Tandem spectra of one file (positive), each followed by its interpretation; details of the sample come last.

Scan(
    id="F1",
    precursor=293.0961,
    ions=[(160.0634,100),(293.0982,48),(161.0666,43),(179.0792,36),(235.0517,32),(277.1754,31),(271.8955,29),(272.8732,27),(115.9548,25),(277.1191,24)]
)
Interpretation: [M+H]+ of C10H16N2O8, probably EDTA, O=C(O)CN(CCN(CC(=O)O)CC(=O)O)CC(=O)O. It comes off at 1.4 min.

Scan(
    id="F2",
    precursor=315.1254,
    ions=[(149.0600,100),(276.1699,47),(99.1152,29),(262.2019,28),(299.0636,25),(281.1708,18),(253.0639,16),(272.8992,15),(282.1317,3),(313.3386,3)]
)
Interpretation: Ion formula probably C18H19O5+. A better scan would help confirm this. Much of the strong signal is not assigned to this ion. It comes off at 1.8 min.

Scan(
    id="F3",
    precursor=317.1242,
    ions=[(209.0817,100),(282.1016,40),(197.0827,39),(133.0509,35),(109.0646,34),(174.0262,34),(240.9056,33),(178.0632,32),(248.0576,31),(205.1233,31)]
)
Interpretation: Ion formula probably C14H21O8+. A better scan would help confirm this. It comes off at 2.4 min.

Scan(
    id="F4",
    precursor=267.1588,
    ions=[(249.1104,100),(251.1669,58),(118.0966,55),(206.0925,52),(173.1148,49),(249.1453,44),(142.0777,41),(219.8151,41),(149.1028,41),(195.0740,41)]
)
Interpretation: Small ions: 118.0966 C4H12N3O+. It comes off at 2.9 min.

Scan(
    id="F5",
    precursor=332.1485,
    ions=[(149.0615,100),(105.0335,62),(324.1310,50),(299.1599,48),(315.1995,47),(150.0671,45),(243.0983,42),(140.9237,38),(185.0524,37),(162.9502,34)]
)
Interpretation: Ion formula probably C18H22NO5+. A better scan would help confirm this. Much of the strong signal is not assigned to this ion. It comes off at 2.0 min.

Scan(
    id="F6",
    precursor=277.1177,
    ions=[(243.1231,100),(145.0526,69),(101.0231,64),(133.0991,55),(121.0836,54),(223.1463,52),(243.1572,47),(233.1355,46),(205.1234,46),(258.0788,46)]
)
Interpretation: Ion formula probably C14H17N2O4+. A better scan would help confirm this. Much of the strong signal is not assigned to this ion. It comes off at 2.7 min.

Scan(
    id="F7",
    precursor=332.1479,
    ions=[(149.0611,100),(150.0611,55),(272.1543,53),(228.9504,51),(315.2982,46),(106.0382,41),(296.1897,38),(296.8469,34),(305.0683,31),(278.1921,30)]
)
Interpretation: Ion formula probably C18H22NO5+. A better scan would help confirm this. Much of the strong signal is not assigned to this ion. It comes off at 1.1 min.

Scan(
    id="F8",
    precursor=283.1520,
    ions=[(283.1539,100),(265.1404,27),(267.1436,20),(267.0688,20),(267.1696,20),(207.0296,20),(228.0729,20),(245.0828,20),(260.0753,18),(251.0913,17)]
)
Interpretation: Mass differences fit H2O to 265.1404. It comes off at 2.6 min.

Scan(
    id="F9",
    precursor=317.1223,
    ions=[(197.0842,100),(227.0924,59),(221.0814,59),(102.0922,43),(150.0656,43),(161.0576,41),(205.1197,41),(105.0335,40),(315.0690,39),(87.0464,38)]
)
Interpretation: Ion formula probably C14H21O8+. A better scan would help confirm this. Much of the strong signal is not assigned to this ion. It comes off at 2.3 min.

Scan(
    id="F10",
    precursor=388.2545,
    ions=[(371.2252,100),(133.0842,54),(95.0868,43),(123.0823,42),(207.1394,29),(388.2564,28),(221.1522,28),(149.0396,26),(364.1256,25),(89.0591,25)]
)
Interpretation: [M+NH4]+ of C16H34O9, probably Octaethylene glycol, OCCOCCOCCOCCOCCOCCOCCOCCO. Much of the strong signal is not assigned to this ion. It comes off at 2.5 min.

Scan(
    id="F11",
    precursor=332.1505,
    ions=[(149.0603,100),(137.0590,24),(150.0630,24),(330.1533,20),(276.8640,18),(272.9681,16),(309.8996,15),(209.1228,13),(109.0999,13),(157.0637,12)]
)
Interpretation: [M+NH4]+ of C18H18O5, probably Diethylene glycol dibenzoate, O=C(OCCOCCOC(=O)c1ccccc1)c1ccccc1. A better scan would help confirm this. It comes off at 0.9 min.
Structure candidates for C18H18O5 [M+NH4]+, most likely first: Diethylene glycol dibenzoate, O=C(OCCOCCOC(=O)c1ccccc1)c1ccccc1: 73%; not listed: 27%
Assigned peaks: 157.0637 C11H9O+; 149.0603 C9H9O2+ (piece *CCOC(=O)c1ccccc1); 137.0590 C8H9O2+ (piece *COC(=O)c1ccccc1); 109.0999 C8H13+

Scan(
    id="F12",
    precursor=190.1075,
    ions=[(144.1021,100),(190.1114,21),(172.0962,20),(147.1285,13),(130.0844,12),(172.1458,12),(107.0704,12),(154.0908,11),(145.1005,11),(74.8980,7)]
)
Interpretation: Ion formula C8H16NO4+; adduct and structure open. Likely class: Carboxylic acids and derivatives. A better scan would help confirm this. It comes off at 2.1 min.
Assigned peaks: 172.0962 C8H14NO3+ (loss of H2O); 144.1021 C7H14NO2+ (loss of CH2O2); 107.0704 C4H11O3+ (loss of C4H5NO)

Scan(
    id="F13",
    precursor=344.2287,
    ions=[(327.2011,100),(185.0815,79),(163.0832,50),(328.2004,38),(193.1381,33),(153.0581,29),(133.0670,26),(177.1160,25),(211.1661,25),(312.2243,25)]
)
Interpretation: Ion formula probably C14H34NO8+. A better scan would help confirm this. Much of the strong signal is not assigned to this ion. It comes off at 2.3 min.

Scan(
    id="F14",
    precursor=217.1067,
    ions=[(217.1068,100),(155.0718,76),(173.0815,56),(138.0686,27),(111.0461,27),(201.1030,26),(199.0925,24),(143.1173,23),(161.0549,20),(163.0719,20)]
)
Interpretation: Ion formula C10H17O5+; adduct and structure open. A better scan would help confirm this. It comes off at 2.8 min.

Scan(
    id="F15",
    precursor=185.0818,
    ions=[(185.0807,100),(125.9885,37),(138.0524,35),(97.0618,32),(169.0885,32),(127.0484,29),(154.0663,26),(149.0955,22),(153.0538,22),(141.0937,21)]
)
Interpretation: Ion formula C9H13O4+; adduct and structure open. A better scan would help confirm this. Much of the strong signal is not assigned to this ion. It comes off at 2.2 min.

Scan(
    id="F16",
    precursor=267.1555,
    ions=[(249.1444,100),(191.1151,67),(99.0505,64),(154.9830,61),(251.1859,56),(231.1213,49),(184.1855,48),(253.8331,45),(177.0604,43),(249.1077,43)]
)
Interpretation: Mass differences fit H2O to 249.1444. It comes off at 2.7 min.

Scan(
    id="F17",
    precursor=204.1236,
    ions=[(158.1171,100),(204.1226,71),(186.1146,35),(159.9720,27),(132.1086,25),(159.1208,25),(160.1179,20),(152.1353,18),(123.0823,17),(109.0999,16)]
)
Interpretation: Ion formula probably C9H18NO4+. It comes off at 2.7 min.

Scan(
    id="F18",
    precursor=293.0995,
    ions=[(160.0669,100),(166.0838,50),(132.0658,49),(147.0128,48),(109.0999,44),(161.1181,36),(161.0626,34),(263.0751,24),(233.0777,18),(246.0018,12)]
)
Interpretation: Mass differences fit C2H4O2 to 233.0777. Small ions: 132.0658 C5H10NO3+. It comes off at 1.4 min.

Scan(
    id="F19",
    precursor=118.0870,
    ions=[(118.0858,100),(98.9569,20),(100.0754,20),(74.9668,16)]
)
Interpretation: Ion formula probably C5H12NO2+. A better scan would help confirm this. It comes off at 1.8 min.

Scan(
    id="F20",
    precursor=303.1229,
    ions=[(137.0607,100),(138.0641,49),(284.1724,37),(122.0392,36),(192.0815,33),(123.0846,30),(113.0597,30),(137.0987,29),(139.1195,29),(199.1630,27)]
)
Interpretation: Ion formula probably C17H19O5+. A better scan would help confirm this. Much of the strong signal is not assigned to this ion. It comes off at 2.2 min.

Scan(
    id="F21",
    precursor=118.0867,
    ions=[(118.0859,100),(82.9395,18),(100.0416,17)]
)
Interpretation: Ion formula C5H12NO2+; adduct and structure open. It comes off at 1.9 min.

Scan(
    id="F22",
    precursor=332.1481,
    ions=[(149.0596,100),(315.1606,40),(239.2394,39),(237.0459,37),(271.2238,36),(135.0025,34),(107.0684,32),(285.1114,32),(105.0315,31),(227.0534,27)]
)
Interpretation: Ion formula C18H22NO5+; adduct and structure open. A better scan would help confirm this. Much of the strong signal is not assigned to this ion. It comes off at 1.5 min.

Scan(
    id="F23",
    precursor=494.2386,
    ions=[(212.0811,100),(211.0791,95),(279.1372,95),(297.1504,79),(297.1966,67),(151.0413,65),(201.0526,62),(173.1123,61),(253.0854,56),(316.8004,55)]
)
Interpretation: Ion formula probably C25H36NO9+. It comes off at 2.8 min.
Assigned peaks: 253.0854 C16H13O3+; 211.0791 C7H15O7+; 201.0526 C12H9O3+

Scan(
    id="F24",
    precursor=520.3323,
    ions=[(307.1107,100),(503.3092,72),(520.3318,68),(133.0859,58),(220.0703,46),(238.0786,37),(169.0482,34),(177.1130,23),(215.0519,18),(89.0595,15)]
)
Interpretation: Ion formula probably C22H50NO12+. It comes off at 2.8 min.

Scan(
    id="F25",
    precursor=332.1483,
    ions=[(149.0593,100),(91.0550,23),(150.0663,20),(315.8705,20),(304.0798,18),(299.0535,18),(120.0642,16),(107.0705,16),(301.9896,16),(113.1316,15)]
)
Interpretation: [M+NH4]+ of C18H18O5, probably Diethylene glycol dibenzoate, O=C(OCCOCCOC(=O)c1ccccc1)c1ccccc1. A better scan would help confirm this. It comes off at 1.5 min.
Structure candidates for C18H18O5 [M+NH4]+, most likely first: Diethylene glycol dibenzoate, O=C(OCCOCCOC(=O)c1ccccc1)c1ccccc1: 73%; not listed: 27%
Assigned peaks: 149.0593 C9H9O2+ (piece *CCOC(=O)c1ccccc1); 113.1316 C8H17+; 107.0705 C4H11O3+; 91.0550 C7H7+

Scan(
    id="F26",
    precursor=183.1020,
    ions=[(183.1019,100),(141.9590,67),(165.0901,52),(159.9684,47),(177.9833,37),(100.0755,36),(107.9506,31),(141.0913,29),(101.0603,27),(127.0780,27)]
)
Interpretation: Ion formula probably C10H15O3+. Much of the strong signal is not assigned to this ion. It comes off at 2.1 min.

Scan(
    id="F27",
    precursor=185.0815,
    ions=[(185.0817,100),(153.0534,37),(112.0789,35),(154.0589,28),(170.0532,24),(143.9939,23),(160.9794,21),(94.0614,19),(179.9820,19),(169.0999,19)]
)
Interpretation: Likely formula C9H12O4 ([M+H]+, ion C9H13O4+). Much of the strong signal is not assigned to this ion. It comes off at 2.3 min.

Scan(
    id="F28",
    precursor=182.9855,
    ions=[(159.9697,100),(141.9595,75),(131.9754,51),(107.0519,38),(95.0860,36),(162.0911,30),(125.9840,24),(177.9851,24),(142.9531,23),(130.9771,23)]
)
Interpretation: Likely inorganic or metal-containing ion. A better scan would help confirm this. It comes off at 1.0 min.

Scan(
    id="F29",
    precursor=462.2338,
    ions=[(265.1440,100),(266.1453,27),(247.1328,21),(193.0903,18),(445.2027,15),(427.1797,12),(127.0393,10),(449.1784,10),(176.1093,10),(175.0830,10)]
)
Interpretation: Likely formula C21H32O10 ([M+NH4]+, ion C21H36NO10+). It comes off at 2.6 min.
Structure candidates for C21H32O10 [M+NH4]+, most likely first: dihydrophaseic acid 4-O-glucoside, CC(C=CC1(O)C2(C)COC1(C)CC(OC1OC(CO)C(O)C(O)C1O)C2)=CC(=O)O: 43%; not listed: 57%
Assigned peaks: 445.2027 C21H33O10+ (loss of NH3); 265.1440 C15H21O4+; 247.1328 C15H19O3+; 127.0393 C6H7O3+

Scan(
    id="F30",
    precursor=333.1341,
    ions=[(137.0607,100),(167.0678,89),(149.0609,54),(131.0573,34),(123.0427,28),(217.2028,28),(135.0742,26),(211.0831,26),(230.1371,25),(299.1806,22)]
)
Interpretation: Ion formula probably C18H21O6+. Much of the strong signal is not assigned to this ion. It comes off at 2.2 min.

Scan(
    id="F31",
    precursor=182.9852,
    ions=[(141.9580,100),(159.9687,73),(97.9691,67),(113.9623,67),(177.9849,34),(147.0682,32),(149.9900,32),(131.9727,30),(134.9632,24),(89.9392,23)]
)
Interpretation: Likely inorganic or metal-containing ion. It comes off at 1.6 min.

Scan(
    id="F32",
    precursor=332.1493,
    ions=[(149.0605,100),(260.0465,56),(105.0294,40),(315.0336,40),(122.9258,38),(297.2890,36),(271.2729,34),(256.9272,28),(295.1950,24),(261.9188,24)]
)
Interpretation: Ion formula C18H22NO5+; adduct and structure open. A better scan would help confirm this. Much of the strong signal is not assigned to this ion. It comes off at 1.4 min.

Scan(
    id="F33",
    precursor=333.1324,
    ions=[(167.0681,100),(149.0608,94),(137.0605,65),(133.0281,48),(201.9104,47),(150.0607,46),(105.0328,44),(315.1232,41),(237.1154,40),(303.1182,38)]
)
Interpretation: Ion formula probably C18H21O6+. A better scan would help confirm this. Much of the strong signal is not assigned to this ion. It comes off at 2.3 min.

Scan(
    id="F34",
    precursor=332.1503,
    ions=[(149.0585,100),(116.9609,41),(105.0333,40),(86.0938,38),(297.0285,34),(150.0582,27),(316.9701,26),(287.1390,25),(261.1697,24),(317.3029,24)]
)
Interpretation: Ion formula probably C18H22NO5+. A better scan would help confirm this. Much of the strong signal is not assigned to this ion. It comes off at 1.1 min.

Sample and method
Organism or sample type: Homo sapiens
Instrument: maXis
Method: C18 positive ESI, maXis Q-TOF
Time: week 9
Treatment: personal products resumed
Clinical group: healthy
Material: skin swab, Arm
Data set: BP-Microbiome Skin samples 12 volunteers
